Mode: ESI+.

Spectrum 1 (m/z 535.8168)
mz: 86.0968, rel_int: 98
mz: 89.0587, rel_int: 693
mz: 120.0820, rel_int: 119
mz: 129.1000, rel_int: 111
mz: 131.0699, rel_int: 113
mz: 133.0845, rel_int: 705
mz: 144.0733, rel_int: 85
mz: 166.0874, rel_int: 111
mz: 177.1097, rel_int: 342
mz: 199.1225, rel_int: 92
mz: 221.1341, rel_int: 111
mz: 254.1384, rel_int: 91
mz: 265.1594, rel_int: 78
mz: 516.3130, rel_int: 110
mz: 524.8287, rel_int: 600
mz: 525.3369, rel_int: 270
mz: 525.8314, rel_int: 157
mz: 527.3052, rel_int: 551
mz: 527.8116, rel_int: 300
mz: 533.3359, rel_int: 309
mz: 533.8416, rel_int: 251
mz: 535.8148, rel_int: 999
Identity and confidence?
Fragments with one fitting formula: 89.0587 C4H9O2+, 86.0968 C5H12N+. Eluted at 234 s.

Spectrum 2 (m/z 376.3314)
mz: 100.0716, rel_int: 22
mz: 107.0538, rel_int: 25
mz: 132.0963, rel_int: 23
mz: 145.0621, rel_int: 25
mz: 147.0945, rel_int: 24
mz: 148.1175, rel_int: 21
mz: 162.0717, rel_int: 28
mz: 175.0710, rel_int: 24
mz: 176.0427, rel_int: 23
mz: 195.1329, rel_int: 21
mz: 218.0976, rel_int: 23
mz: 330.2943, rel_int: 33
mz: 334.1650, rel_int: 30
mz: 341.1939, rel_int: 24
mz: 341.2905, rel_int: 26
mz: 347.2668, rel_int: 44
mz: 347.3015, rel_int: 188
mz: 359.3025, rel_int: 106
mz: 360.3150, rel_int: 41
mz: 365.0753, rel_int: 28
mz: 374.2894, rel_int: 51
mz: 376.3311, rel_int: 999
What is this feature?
Precursor loses NH3 to 359.3025, H2O + NH3 to 341.2905. Candidate ion formulas, none certain: C23H42N3O+ (37% of fragment height). If right, neutral C23H41N3O, [M+H]+. Under C23H42N3O+: assigned ions: 359.3025 C23H39N2O+, 347.3015 C22H39N2O+, 341.2905 C23H37N2+. Eluted at 277 s.

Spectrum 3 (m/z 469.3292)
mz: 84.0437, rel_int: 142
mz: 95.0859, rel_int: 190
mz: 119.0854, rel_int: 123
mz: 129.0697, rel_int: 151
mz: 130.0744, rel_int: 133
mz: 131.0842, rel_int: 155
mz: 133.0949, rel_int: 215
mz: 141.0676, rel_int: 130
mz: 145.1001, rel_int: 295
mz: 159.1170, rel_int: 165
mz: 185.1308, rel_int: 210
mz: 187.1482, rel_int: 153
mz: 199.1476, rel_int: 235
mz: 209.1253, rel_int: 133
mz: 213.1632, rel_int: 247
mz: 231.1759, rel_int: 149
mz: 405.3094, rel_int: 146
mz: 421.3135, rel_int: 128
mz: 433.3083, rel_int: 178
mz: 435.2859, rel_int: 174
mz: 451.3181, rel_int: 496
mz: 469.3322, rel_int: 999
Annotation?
Ion formula probably C30H45O4+. Eluted at 298 s.
Peaks: 469.3322 = precursor; 451.3181 = C30H43O3+ (loss of H2O); 435.2859 = C29H39O3+ (loss of CH6O); 433.3083 = C30H41O2+ (loss of 2 H2O); 405.3094 = C29H41O+ (loss of CH2O2 + H2O); 213.1632 = C16H21+; 199.1476 = C15H19+; 187.1482 = C14H19+; 185.1308 = C14H17+; 159.1170 = C12H15+; 145.1001 = C11H13+; 141.0676 = C11H9+; 131.0842 = C10H11+; 129.0697 = C10H9+; 119.0854 = C9H11+; 95.0859 = C7H11+

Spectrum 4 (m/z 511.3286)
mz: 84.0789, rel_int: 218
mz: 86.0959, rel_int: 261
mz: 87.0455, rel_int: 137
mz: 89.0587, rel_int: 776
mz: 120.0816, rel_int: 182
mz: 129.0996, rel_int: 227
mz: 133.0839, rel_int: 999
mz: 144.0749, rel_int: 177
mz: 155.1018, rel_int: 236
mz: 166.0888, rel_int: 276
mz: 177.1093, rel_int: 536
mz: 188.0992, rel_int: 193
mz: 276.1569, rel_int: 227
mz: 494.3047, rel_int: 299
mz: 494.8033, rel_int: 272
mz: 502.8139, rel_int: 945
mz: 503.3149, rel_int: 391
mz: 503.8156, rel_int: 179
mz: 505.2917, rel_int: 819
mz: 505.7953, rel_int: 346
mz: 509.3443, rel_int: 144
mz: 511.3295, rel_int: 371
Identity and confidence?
Fragments with one fitting formula: 89.0587 C4H9O2+, 86.0959 C5H12N+, 84.0789 C5H10N+. Eluted at 231 s.

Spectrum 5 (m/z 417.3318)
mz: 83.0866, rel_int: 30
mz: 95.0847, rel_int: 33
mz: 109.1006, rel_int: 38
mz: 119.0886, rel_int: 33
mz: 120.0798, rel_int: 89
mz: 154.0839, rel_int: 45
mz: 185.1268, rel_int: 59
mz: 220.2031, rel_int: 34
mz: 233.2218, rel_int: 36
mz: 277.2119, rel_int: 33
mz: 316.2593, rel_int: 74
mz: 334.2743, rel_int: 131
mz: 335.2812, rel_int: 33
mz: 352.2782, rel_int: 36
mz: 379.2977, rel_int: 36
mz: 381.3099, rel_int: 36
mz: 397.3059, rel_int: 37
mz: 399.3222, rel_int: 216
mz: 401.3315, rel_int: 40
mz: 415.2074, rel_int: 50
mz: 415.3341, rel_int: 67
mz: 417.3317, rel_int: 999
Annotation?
Precursor loses H2O to 399.3222, 2 H2O to 381.3099. Candidate ion formulas, none certain: C22H45N2O5+ (81% of fragment height). If right, neutral C22H44N2O5, [M+H]+. Under C22H45N2O5+: main product ions: 399.3222 C22H43N2O4+, 381.3099 C22H41N2O3+, 352.2782 C21H38NO3+, 334.2743 C21H36NO2+, 316.2593 C21H34NO+, 277.2119 C13H29N2O4+, 233.2218 C12H29N2O2+, 220.2031 C15H26N+, 185.1268 C9H17N2O2+, 154.0839 C8H12NO2+, 120.0798 C8H10N+, 109.1006 C8H13+, 95.0847 C7H11+, 83.0866 C6H11+. Eluted at 281 s.

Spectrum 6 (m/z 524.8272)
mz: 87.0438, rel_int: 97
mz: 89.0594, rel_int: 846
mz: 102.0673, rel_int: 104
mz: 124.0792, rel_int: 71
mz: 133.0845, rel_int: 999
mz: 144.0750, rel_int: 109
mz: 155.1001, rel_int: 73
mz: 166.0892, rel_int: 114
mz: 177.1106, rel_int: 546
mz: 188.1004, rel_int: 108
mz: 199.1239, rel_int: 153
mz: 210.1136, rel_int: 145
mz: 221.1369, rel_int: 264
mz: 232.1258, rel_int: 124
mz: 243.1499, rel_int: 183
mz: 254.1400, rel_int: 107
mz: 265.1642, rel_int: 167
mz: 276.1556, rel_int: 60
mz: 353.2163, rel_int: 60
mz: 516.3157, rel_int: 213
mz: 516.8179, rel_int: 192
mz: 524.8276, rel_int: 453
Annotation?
Fragments with one fitting formula: 89.0594 C4H9O2+, 87.0438 C4H7O2+. Eluted at 232 s.

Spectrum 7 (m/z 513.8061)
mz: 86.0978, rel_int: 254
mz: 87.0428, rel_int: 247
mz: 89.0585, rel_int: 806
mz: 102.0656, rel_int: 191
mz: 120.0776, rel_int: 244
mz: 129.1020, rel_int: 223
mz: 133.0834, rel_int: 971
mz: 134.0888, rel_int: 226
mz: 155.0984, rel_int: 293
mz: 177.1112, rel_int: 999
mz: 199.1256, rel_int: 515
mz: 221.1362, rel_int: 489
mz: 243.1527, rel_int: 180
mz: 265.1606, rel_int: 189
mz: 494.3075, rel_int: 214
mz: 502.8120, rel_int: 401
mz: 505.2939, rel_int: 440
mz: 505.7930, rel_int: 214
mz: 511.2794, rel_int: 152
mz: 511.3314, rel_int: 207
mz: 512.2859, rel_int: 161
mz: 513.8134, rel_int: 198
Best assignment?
Fragments with one fitting formula: 89.0585 C4H9O2+, 87.0428 C4H7O2+. Eluted at 231 s.

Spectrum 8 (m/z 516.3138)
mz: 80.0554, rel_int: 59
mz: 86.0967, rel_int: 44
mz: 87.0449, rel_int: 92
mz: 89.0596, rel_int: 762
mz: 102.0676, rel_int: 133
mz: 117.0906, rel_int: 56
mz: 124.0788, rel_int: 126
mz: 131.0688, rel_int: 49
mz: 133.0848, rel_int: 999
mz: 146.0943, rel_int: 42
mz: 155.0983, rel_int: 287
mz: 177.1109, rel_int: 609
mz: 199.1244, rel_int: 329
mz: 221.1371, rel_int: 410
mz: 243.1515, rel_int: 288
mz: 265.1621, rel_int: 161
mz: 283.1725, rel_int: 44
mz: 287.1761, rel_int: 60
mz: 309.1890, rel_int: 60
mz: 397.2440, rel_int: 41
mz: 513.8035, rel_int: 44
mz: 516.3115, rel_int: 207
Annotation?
Fragments with one fitting formula: 89.0596 C4H9O2+, 87.0449 C4H7O2+. Eluted at 233 s.

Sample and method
Species: Mus musculus
Acquired on: maXis
Preparation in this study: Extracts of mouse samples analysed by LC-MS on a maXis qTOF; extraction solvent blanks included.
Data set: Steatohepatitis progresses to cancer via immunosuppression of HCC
Keywords: HCC, NAFLD, NASH
